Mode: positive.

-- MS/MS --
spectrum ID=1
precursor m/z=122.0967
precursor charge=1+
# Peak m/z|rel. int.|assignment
64.9744|16|
94.0654|18|C6H8N+ (C2H4 lost)
122.0968|999|precursor
C8H12N+; most likely C8H11N as [M+H]+. No structure assigned. This scan alone may not settle the call. Estimated probability 0.76. Retention time: 443 s. Energy setting: 30.
Chance of each structure for C8H11N [M+H]+: N-ethylaniline, CCNc1ccccc1 (31%); 2-Ethylaniline, CCc1ccccc1N (4%); 4-ethylaniline, CCc1ccc(N)cc1 (4%); none of these (61%)

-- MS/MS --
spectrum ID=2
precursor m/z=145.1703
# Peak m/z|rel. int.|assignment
58.0655|444|C3H8N+ (C5H13N lost)
62.9294|92|
100.1123|635|C6H14N+ (C2H7N lost)
103.9560|45|
121.9667|999|
Best ion formula, uncertain: C8H21N2+. Estimated probability 0.71. Retention time: 445 s. Energy setting: 30.
Chance of each structure for C8H20N2 [M+H]+: 1-N,1-N,3-N,3-N-tetramethylbutane-1,3-diamine, CC(CCN(C)C)N(C)C (10%); N',N'-dimethylhexane-1,6-diamine, CN(C)CCCCCCN (7%); N,N'-diethylbutane-1,4-diamine, CCNCCCCNCC (4%); none of these (79%)

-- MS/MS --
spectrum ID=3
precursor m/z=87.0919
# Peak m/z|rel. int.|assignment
53.0392|63|
58.0656|41|C3H8N+ (CH3N lost)
70.0654|999|C4H8N+ (NH3 lost)
87.0920|202|precursor
C4H11N2+; most likely C4H10N2 as [M+H]+. No structure assigned. This scan alone may not settle the call. Estimated probability 0.81. Retention time: 444 s. Energy setting: 30.
Chance of each structure for C4H10N2 [M+H]+: 2-methylcyclopropane-1,1-diamine, CC1CC1(N)N (24%); 1-imino-2-methylpropan-2-amine, CC(C)(N)C=N (6%); 3-iminobutan-2-amine, CC(=N)C(C)N (5%); 2-methylpropanimidamide, CC(C)C(=N)N (3%); none of these (62%)

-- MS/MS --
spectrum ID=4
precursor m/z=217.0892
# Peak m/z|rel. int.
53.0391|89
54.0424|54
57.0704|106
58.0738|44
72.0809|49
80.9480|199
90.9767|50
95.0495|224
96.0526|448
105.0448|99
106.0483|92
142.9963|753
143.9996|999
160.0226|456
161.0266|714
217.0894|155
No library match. No formula scored well. Precursor loses C4H8 to 161.0266. By mass alone: 95.0495 C6H7O+, 57.0704 C4H9+, 53.0391 C4H5+. Retention time: 445 s. Energy setting: 30.

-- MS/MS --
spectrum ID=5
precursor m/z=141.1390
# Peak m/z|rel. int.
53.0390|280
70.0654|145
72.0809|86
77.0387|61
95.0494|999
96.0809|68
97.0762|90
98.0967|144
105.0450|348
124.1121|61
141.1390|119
C8H17N2+; most likely C8H16N2 as [M+H]+. No structure assigned. Much of the strong signal is not assigned to this ion. The spectrum may be mixed. Retention time: 444 s. Energy setting: 30.

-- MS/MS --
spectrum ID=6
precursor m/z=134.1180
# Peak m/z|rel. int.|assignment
62.0136|47|
72.0809|999|C4H10N+ (C2H6O2 lost)
74.8849|50|
134.1173|50|precursor
C6H16NO2+; most likely C6H15NO2 as [M+H]+. No structure assigned. Estimated probability 0.89. Retention time: 446 s. Energy setting: 30.
Chance of each structure for C6H15NO2 [M+H]+: 2-(2-(Dimethylamino)ethoxy)ethanol, CN(C)CCOCCO (23%); 2-(3-amino-2-methylpropoxy)ethanol, CC(CN)COCCO (3%); none of these (74%)

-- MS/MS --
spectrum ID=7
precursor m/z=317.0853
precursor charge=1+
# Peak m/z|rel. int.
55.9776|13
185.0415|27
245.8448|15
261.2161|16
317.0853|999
Best ion formula, uncertain: C11H18NaO9+. This scan alone may not settle the call. Retention time: 446 s. Energy setting: 30.

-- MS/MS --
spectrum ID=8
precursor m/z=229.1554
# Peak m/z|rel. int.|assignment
58.0655|7|C3H8N+ (C8H13NO3 lost)
60.0810|21|C3H10N+ (C8H11NO3 lost)
70.0653|34|C4H8N+ (C7H13NO3 lost)
86.0965|27|C5H12N+ (C6H9NO3 lost)
116.0707|44|C5H10NO2+ (C6H11NO lost)
124.0760|7|C7H10NO+ (C4H11NO2 lost)
142.0869|90|C7H12NO2+ (C4H9NO lost)
170.0816|8|C8H12NO3+ (C3H9N lost)
201.1598|6|C10H21N2O2+ (CO lost)
229.1555|999|precursor
Tentatively Tmap, CC(C(=O)N1CCCC1C(=O)[O-])[N+](C)(C)C (C11H21N2O3, [M]+). Estimated probability 0.68. Retention time: 445 s. Energy setting: 30.
Chance of each structure for C11H20N2O3 [M]+: Tmap, CC(C(=O)N1CCCC1C(=O)[O-])[N+](C)(C)C (68%); none of these (32%)

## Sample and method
Organism or sample type: Homo sapiens
Acquired on: Thermo Q Exactive Plus Orbitrap
Study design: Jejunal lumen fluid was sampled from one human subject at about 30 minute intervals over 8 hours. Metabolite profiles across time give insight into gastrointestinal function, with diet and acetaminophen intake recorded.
Material: jejunum lumen supernatant
Method: HILIC, positive mode
Time: time point 6
Sample: factor: Time point 6
Title: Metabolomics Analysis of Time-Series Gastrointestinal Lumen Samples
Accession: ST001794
